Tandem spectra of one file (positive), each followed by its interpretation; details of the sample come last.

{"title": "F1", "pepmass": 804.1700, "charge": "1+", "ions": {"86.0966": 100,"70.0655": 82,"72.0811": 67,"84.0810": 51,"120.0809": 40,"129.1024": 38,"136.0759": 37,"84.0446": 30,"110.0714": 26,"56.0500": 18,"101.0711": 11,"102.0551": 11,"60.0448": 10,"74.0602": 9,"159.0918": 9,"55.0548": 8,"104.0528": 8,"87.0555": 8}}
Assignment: By mass alone: 159.0918 C10H11N2+, 136.0759 C8H10NO+, 129.1024 C6H13N2O+, 120.0809 C8H10N+, 110.0714 C5H8N3+, 102.0551 C4H8NO2+, 101.0711 C4H9N2O+, 87.0555 C3H7N2O+, 86.0966 C5H12N+, 84.0810 C5H10N+, 84.0446 C4H6NO+, 74.0602 C3H8NO+, 72.0811 C4H10N+, 70.0655 C4H8N+, 60.0448 C2H6NO+, 56.0500 C3H6N+, 55.0548 C4H7+. tR 275 s.

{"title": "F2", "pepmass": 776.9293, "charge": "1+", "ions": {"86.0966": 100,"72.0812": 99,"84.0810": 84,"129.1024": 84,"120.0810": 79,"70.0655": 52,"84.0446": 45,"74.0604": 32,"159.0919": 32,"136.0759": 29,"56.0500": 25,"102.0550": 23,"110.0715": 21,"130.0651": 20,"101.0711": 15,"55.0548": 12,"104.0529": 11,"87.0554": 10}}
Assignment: By mass alone: 159.0919 C10H11N2+, 136.0759 C8H10NO+, 130.0651 C9H8N+, 129.1024 C6H13N2O+, 120.0810 C8H10N+, 110.0715 C5H8N3+, 102.0550 C4H8NO2+, 101.0711 C4H9N2O+, 87.0554 C3H7N2O+, 86.0966 C5H12N+, 84.0810 C5H10N+, 84.0446 C4H6NO+, 74.0604 C3H8NO+, 72.0812 C4H10N+, 70.0655 C4H8N+, 56.0500 C3H6N+, 55.0548 C4H7+. tR 241 s.

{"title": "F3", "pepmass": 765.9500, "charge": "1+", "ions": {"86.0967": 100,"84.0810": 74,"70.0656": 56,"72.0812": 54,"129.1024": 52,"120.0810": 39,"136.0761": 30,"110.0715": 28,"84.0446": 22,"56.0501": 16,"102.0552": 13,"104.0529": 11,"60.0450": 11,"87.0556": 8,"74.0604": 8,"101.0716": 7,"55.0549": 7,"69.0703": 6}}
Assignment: By mass alone: 136.0761 C8H10NO+, 129.1024 C6H13N2O+, 120.0810 C8H10N+, 110.0715 C5H8N3+, 102.0552 C4H8NO2+, 101.0716 C4H9N2O+, 87.0556 C3H7N2O+, 86.0967 C5H12N+, 84.0810 C5H10N+, 84.0446 C4H6NO+, 74.0604 C3H8NO+, 72.0812 C4H10N+, 70.0656 C4H8N+, 69.0703 C5H9+, 60.0450 C2H6NO+, 56.0501 C3H6N+, 55.0549 C4H7+. tR 269 s.

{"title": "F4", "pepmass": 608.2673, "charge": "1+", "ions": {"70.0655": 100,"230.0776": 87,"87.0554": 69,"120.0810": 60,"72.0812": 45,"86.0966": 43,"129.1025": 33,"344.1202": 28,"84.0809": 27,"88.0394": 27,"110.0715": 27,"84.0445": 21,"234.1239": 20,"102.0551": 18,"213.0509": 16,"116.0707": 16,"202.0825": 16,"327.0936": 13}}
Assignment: Candidate ion formulas, none certain: C25H42N3O14+ (score 0.08, explains 97%). By mass alone: 129.1025 C6H13N2O+, 120.0810 C8H10N+, 116.0707 C5H10NO2+, 110.0715 C5H8N3+, 102.0551 C4H8NO2+, 88.0394 C3H6NO2+, 87.0554 C3H7N2O+, 86.0966 C5H12N+, 84.0809 C5H10N+, 84.0445 C4H6NO+, 72.0812 C4H10N+, 70.0655 C4H8N+. tR 147 s.

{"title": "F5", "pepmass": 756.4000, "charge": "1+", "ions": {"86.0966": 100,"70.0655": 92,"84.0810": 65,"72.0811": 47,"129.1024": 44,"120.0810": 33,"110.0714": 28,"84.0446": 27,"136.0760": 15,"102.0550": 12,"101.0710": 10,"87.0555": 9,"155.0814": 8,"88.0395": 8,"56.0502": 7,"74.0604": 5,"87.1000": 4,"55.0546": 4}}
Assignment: By mass alone: 155.0814 C7H11N2O2+, 136.0760 C8H10NO+, 129.1024 C6H13N2O+, 120.0810 C8H10N+, 110.0714 C5H8N3+, 102.0550 C4H8NO2+, 101.0710 C4H9N2O+, 88.0395 C3H6NO2+, 87.0555 C3H7N2O+, 86.0966 C5H12N+, 84.0810 C5H10N+, 84.0446 C4H6NO+, 72.0811 C4H10N+, 70.0655 C4H8N+, 56.0502 C3H6N+. tR 224 s.

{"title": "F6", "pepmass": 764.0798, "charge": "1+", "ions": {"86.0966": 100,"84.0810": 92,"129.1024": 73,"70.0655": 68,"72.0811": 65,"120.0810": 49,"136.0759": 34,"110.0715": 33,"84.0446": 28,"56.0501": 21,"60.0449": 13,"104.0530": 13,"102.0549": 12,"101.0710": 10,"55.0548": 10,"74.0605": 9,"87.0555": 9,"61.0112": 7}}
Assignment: By mass alone: 136.0759 C8H10NO+, 129.1024 C6H13N2O+, 120.0810 C8H10N+, 110.0715 C5H8N3+, 102.0549 C4H8NO2+, 101.0710 C4H9N2O+, 87.0555 C3H7N2O+, 86.0966 C5H12N+, 84.0810 C5H10N+, 84.0446 C4H6NO+, 74.0605 C3H8NO+, 72.0811 C4H10N+, 70.0655 C4H8N+, 60.0449 C2H6NO+, 56.0501 C3H6N+, 55.0548 C4H7+. tR 263 s.

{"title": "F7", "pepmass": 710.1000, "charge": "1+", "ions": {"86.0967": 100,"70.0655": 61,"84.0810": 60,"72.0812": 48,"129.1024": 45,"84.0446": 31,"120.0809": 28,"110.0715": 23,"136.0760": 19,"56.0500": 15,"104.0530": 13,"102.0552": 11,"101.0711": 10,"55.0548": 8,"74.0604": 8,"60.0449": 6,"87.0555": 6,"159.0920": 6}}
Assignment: Candidate ion formulas, none certain: C20H28N3O25+ (score 0.11, explains 94%). By mass alone: 159.0920 C10H11N2+, 136.0760 C8H10NO+, 129.1024 C6H13N2O+, 120.0809 C8H10N+, 110.0715 C5H8N3+, 102.0552 C4H8NO2+, 101.0711 C4H9N2O+, 87.0555 C3H7N2O+, 86.0967 C5H12N+, 84.0810 C5H10N+, 84.0446 C4H6NO+, 74.0604 C3H8NO+, 72.0812 C4H10N+, 70.0655 C4H8N+, 60.0449 C2H6NO+, 56.0500 C3H6N+, 55.0548 C4H7+. tR 255 s.

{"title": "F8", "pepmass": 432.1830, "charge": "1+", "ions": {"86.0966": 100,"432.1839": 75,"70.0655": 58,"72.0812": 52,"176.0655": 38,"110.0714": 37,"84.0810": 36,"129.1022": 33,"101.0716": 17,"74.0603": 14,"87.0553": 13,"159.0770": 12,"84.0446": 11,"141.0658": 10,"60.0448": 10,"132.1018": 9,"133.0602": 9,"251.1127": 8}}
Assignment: Candidate ion formulas, none certain: C14H30N3O12+ (score 0.12, explains 90%). By mass alone: 159.0770 C6H11N2O3+, 141.0658 C6H9N2O2+, 132.1018 C6H14NO2+, 129.1022 C6H13N2O+, 110.0714 C5H8N3+, 101.0716 C4H9N2O+, 87.0553 C3H7N2O+, 86.0966 C5H12N+, 84.0810 C5H10N+, 84.0446 C4H6NO+, 74.0603 C3H8NO+, 72.0812 C4H10N+, 70.0655 C4H8N+, 60.0448 C2H6NO+. tR 54 s.

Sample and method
Organism or sample type: Mus musculus
Mass spectrometer: Q Exactive
Run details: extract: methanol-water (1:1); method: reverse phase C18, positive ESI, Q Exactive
Study: ABX 3D Mouse Plates 1-16
